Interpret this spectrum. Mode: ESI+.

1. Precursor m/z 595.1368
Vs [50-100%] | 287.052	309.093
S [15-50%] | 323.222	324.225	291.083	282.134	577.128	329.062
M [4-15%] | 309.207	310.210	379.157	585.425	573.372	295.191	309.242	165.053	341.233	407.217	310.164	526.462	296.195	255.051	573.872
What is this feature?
Tentatively Tiliroside, O=C(C=Cc1ccc(O)cc1)OCC1OC(Oc2c(-c3ccc(O)cc3)oc3cc(O)cc(O)c3c2=O)C(O)C(O)C1O or a related isomer (C30H26O13, [M+H]+).
Fragment ions: m/z 255.051 C11H11O7+; m/z 309.093 C22H13O2+; m/z 329.062 C17H13O7+; m/z 379.157 C23H23O5+

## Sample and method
Acquired on: LTQ Orbitrap
Sample: extract: 75% methanol with 0.1% formic acid; material: polyphenol standard compound; run type: standard
Dataset: MSn study of polyphenol standards
